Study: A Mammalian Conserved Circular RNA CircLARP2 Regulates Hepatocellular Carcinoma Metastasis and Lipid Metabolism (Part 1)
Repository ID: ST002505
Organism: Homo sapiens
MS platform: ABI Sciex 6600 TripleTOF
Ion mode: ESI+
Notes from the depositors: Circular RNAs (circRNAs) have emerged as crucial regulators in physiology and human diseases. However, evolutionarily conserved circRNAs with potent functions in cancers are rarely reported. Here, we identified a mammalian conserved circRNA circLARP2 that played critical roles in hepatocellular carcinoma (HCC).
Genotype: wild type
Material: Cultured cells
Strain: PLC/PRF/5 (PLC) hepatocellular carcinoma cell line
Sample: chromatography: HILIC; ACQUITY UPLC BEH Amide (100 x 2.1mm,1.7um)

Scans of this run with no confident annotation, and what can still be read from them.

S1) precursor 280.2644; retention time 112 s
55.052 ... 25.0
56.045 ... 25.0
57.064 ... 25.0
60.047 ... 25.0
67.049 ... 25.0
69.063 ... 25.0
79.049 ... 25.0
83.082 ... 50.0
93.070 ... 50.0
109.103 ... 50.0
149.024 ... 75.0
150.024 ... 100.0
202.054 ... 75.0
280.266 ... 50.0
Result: Low-mass fragments fit 93.070 C7H9+.

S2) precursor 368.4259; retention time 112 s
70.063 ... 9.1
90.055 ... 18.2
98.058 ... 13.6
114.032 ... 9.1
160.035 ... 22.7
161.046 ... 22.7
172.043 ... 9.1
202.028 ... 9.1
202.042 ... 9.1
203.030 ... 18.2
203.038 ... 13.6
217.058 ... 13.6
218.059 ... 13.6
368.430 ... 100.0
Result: Low-mass fragments fit 90.055 C3H8NO2+. The spectrum may be mixed.

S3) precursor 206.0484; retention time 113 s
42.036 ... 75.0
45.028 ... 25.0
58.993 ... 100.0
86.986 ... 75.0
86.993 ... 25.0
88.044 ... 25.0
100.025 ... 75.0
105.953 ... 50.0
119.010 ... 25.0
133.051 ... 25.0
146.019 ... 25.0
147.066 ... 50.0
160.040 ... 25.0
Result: Ion formula probably C7H12NO4S+. This spectrum alone may not be enough to confirm it. Much of the strong signal is not assigned to this ion. The spectrum may be mixed.

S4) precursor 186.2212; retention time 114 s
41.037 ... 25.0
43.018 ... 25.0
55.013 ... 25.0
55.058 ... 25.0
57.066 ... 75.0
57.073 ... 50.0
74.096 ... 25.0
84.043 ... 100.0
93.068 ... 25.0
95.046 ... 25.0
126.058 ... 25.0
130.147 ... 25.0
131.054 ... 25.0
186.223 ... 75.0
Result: Low-mass fragments fit 74.096 C4H12N+.

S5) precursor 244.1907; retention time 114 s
55.053 ... 37.7
67.051 ... 28.4
69.068 ... 52.7
79.054 ... 32.7 [C6H7+]
81.069 ... 98.6 [C6H9+]
83.085 ... 100.0 [C6H11+]
93.068 ... 75.3
95.086 ... 68.0 [C7H11+]
97.100 ... 39.5 [C7H13+]
107.086 ... 38.0 [C8H11+]
121.103 ... 56.8
130.063 ... 75.9
163.141 ... 25.6
180.175 ... 56.2 [C12H22N+ loss of CH2O2 + H2O]
Result: Likely formula C13H25NO3 ([M+H]+, ion C13H26NO3+). Likely class: Fatty Acyls. A better scan would help confirm this.
Ranked candidates for C13H25NO3 [M+H]+: 13-amino-13-oxotridecanoic acid, NC(=O)CCCCCCCCCCCC(=O)O (in silico) (17%) | other (83%)

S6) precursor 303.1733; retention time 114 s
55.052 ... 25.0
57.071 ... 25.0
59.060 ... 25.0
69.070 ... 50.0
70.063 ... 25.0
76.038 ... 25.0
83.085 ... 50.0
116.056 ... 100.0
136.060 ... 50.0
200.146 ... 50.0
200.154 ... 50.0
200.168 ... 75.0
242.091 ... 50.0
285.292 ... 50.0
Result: Low-mass fragments fit 83.085 C6H11+, 76.038 C2H6NO2+, 69.070 C5H9+, 59.060 C2H7N2+, 57.071 C4H9+.

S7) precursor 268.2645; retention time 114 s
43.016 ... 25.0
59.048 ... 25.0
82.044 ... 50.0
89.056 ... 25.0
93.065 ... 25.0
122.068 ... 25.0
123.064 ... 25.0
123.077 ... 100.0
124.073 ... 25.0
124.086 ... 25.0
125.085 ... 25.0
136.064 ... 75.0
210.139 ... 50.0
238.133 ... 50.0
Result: Low-mass fragments fit 59.048 C3H7O+.

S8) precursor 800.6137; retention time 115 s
184.072 ... 46.5 [C5H15NO4P+]
740.506 ... 5.1
741.447 ... 5.1
741.497 ... 10.3
784.150 ... 5.1
786.422 ... 5.1
786.509 ... 5.1
786.545 ... 10.2
786.600 ... 100.0 [C44H85NO8P+ loss of CH2]
786.643 ... 20.3
800.621 ... 66.0 [precursor]
Result: Likely formula C45H86NO8P ([M+H]+, ion C45H87NO8P+). Likely class: Glycerophospholipids.

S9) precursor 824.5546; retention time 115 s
162.954 ... 4.3 [C2H5KO4P+]
765.427 ... 4.3
765.481 ... 26.2 [C41H75KO8P+ loss of C3H9N]
765.497 ... 21.4
765.512 ... 21.4 [C42H79KO7P+ loss of C2H5NO]
766.523 ... 4.3
800.538 ... 8.6
800.581 ... 4.3
824.543 ... 100.0
Result: Probably PC 36:2, C44H84NO8P, as [M+K]+. This ion alone may not settle the call.

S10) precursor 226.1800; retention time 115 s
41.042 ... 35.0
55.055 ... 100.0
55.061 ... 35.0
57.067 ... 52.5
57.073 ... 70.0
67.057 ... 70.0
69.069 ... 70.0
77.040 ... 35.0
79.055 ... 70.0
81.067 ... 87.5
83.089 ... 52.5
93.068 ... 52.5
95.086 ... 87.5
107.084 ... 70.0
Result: Ion formula C13H24NO2+; adduct and structure open. A better scan would help confirm this. Much of the strong signal is not assigned to this ion.

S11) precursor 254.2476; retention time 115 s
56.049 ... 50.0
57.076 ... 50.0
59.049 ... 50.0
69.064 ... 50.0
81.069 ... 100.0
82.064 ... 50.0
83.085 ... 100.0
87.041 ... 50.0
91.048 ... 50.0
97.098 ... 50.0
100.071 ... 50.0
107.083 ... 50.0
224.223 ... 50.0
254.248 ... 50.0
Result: Ion formula probably C16H32NO+.

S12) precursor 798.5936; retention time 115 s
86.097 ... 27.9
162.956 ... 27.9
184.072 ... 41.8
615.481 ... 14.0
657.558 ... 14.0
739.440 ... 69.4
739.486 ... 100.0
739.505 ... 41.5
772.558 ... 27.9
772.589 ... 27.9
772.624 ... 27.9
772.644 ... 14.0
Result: Ion formula probably C45H85NO8P+. A better scan would help confirm this. The spectrum may be mixed.

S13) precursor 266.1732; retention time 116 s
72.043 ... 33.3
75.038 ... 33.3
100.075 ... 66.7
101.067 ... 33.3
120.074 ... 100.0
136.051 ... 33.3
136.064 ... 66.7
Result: Ion formula C13H25NNaO3+; adduct and structure open. This ion alone may not settle the call. Much of the strong signal is not assigned to this ion.

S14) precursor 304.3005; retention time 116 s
57.066 ... 4.2
58.064 ... 16.7 [C3H8N+]
69.065 ... 4.2
72.078 ... 4.2
74.053 ... 4.2
84.044 ... 4.2
88.077 ... 4.2
91.054 ... 100.0 [C7H7+]
113.058 ... 4.2
155.159 ... 4.2
201.160 ... 4.2
212.232 ... 59.2
304.302 ... 35.5 [precursor]
Result: [M]+ of C21H38N; a weak lead is Benzododecinium, CCCCCCCCCCCC[N+](C)(C)Cc1ccccc1 or something close to it. A better scan would help confirm this.
Ranked candidates for C21H38N [M]+: Benzododecinium, CCCCCCCCCCCC[N+](C)(C)Cc1ccccc1 (59%) | other (41%)

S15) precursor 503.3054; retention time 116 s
45.034 ... 21.2 [C2H5O+]
89.059 ... 100.0 [C4H9O2+ from *CCOCCO]
117.090 ... 10.6 [C6H13O2+]
133.079 ... 21.2
177.106 ... 10.6
177.130 ... 10.6
326.964 ... 10.6
Result: [M+H]+ of C22H46O12, probably undecaethylene glycol, OCCOCCOCCOCCOCCOCCOCCOCCOCCOCCOCCO. A better scan would help confirm this.
Ranked candidates for C22H46O12 [M+H]+: undecaethylene glycol, OCCOCCOCCOCCOCCOCCOCCOCCOCCOCCOCCO (80%) | other (20%)
